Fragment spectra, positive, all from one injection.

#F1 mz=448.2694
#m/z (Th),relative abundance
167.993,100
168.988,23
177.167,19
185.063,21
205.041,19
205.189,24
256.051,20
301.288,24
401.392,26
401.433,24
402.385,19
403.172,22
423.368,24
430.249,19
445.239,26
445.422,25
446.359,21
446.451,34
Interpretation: Best ion formula, uncertain: C25H38NO6+. Some main peaks are unassigned, so the spectrum may be mixed. Elutes at 10.6 min.

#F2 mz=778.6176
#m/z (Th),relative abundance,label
184.073,20,C9H12O4+•
236.151,12,
285.009,7,
299.064,7,
330.285,4,
359.014,4,
498.378,24,C28H52NO6+
499.385,8,
693.992,38,
694.996,18,
717.558,7,
760.606,100,C46H82NO7+ (H2O lost)
761.612,38,
762.613,12,
775.449,5,
775.548,5,
775.603,7,
776.626,7,
Interpretation: Best ion formula, uncertain: C46H84NO8+. (p = 0.59). Elutes at 10.6 min.

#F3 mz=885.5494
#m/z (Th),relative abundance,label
217.104,5,
261.220,3,
533.249,3,
547.228,15,
548.240,7,C35H34NO5+
579.248,3,
591.267,4,
593.266,4,
606.248,11,C35H34N4O6+•
607.253,100,C35H35N4O6+
608.261,25,C35H36N4O6+•
609.261,9,
765.416,2,
857.557,3,
858.552,2,
859.563,3,
867.535,3,
885.552,9,C55H73N4O6+ precursor
Interpretation: Ion C55H73N4O6+, likely [M+H]+ of C55H72N4O6; structure open. (p = 0.85). Elutes at 11.0 min.
Structure candidates for C55H72N4O6 [M+H]+, most likely first: C=CC1=C(C)C2=NC1=CC1=NC(=C(CC)C1=CO)C=c1[nH]c3c(c1C)C(=O)C(C(=O)OC)C=3C1=NC(=C2)C(C)C1CCC(=O)OCC=C(C)CCCC(C)CCCC(C)CCCC(C)C, p=0.30; C=CC1=C(C)C2=NC1=CC1=NC(=CC3=NC4=C(C5=NC(=C2)C(C)C5CCC(=O)OCC=C(C)CCCC(C)CCCC(C)CCCC(C)C)C(O)(C(=O)OC)C(=O)C4=C3C)C(CC)=C1C, p=0.07; C=CC1=C2C=C3N=C(C=c4[nH]c5c(c4C)C(=O)C(C(=O)OC)C=5C4=NC(=CC(=N2)C1=CO)C(C)C4CCC(=O)OCC=C(C)CCCC(C)CCCC(C)CCCC(C)C)C(CC)=C3C, p=0.04; not listed, p=0.59

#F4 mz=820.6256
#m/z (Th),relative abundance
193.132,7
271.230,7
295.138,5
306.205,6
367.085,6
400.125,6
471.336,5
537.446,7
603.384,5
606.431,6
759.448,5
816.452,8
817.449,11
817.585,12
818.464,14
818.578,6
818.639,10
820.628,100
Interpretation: Best ion formula, uncertain: C46H87NNaO9+. This ion alone may not settle the call. Elutes at 11.3 min.

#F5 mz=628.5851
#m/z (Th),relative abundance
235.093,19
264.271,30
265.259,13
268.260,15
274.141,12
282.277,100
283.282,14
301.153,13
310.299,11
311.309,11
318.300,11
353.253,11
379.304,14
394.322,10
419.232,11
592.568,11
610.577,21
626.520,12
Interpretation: Best ion formula, uncertain: C38H78NO5+. Some main peaks are unassigned, so the spectrum may be mixed. Elutes at 11.5 min.

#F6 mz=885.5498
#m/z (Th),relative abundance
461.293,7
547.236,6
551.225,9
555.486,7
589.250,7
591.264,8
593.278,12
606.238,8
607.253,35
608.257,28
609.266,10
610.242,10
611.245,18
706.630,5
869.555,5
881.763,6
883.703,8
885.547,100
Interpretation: Best ion formula, uncertain: C55H73N4O6+. Elutes at 11.5 min.

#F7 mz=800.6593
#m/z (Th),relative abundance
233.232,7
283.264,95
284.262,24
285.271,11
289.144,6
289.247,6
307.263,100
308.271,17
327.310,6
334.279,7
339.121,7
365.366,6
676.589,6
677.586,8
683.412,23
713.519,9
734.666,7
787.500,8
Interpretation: Tentatively the lipid HexCer 40:0;O4 (C46H91NO10, [M+H-H2O]+). Elutes at 11.8 min.

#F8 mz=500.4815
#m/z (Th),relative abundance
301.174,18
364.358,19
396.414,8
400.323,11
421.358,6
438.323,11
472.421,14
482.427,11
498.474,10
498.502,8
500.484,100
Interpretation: Best ion formula, uncertain: C34H62NO+. Elutes at 11.9 min.

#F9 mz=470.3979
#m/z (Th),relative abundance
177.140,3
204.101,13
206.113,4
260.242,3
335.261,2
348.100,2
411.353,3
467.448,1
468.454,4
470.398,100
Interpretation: Best ion formula, uncertain: C31H52NO2+. Elutes at 11.9 min.

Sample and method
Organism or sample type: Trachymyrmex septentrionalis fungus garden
MS platform: maXis
This injection: method: C18 reversed phase, ESI, maXis Q-TOF; extract: dichloromethane/methanol; material: fungus garden
Dataset: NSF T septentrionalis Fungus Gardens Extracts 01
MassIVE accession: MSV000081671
